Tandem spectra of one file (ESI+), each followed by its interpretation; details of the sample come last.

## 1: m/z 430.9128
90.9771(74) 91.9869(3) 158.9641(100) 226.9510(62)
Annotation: Reads as inorganic or metal-containing ion. Estimated probability 0.80. Observed at 0.2 min.

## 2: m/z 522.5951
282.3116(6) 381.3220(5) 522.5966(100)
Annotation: Reads as inorganic or metal-containing ion. This scan alone may not settle the call. Estimated probability 0.72. Observed at 11.4 min.

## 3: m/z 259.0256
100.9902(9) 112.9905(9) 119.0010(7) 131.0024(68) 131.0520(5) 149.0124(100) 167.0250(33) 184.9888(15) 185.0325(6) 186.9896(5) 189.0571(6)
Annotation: Reads as metal adduct ion. Estimated probability 0.82. Observed at 5.9 min.

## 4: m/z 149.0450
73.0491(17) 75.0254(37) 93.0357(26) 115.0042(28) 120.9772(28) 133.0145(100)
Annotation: Ion formula probably C6H13S2+. Observed at 0.4 min.

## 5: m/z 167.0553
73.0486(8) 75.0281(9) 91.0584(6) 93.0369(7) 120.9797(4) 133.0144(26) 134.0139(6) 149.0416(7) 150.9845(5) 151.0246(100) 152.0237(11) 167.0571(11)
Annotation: Ion formula probably C5H11O6+. This spectrum alone may not be enough to confirm it. Estimated probability 0.67. Observed at 0.4 min.
Candidates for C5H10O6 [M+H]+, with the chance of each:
- Xylonic acid, O=C(O)C(O)C(O)C(O)CO: 22%
- Xylan,Birch, OC1OC(O)C(O)C(O)C1O: 3%
- none of these: 75%
Fragment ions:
- m/z 151.0246 C4H7O6+ loss of CH4
- m/z 167.0571 precursor

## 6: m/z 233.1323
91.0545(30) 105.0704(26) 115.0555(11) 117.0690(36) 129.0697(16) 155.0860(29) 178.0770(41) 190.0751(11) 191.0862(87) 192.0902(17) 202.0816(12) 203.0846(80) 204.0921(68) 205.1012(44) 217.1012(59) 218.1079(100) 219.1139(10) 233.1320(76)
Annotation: Composition C18H17+; not identified further. Estimated probability 1.00. Observed at 5.1 min.
Fragment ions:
- m/z 91.0545 C7H7+
- m/z 105.0704 C8H9+
- m/z 129.0697 C10H9+
- m/z 155.0860 C12H11+ loss of C6H6
- m/z 178.0770 C14H10+•
- m/z 191.0862 C15H11+ loss of C3H6
- m/z 203.0846 C16H11+ loss of C2H6
- m/z 205.1012 C16H13+ loss of C2H4
- m/z 217.1012 C17H13+ loss of CH4
- m/z 233.1320 precursor

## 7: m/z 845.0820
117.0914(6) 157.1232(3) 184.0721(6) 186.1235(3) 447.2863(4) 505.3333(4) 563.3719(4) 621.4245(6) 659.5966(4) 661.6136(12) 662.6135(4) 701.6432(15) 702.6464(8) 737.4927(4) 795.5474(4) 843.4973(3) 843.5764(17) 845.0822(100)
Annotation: Fragments with one fitting formula: 157.1232 C9H17O2+, 117.0914 C6H13O2+. Observed at 10.5 min.

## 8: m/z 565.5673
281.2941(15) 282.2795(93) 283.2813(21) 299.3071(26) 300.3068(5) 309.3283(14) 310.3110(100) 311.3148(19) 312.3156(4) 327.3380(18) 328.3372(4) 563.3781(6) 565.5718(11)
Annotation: [M+H]+ of C36H72N2O2; probably N-[2-(hexadecanoylamino)ethyl]octadecanamide, CCCCCCCCCCCCCCCCCC(=O)NCCNC(=O)CCCCCCCCCCCCCCC or a near isomer. Estimated probability 0.73. Observed at 10.1 min.
Candidates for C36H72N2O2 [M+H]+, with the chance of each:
- N-[2-(hexadecanoylamino)ethyl]octadecanamide, CCCCCCCCCCCCCCCCCC(=O)NCCNC(=O)CCCCCCCCCCCCCCC: 73%
- none of these: 27%
Fragment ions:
- m/z 281.2941 C18H37N2+
- m/z 282.2795 C18H36NO+
- m/z 299.3071 C18H39N2O+
- m/z 309.3283 C20H41N2+
- m/z 310.3110 C20H40NO+
- m/z 327.3380 C20H43N2O+
- m/z 565.5718 precursor

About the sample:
Source given for the study: food metagenome
Instrument: maXis
Preparation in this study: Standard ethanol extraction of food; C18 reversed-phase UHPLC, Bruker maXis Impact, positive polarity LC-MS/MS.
Extract: ethanol
Material: food
Method: C18 RP-UHPLC, positive polarity, maXis Impact
Title: GFOP - Food - Plate9 complex
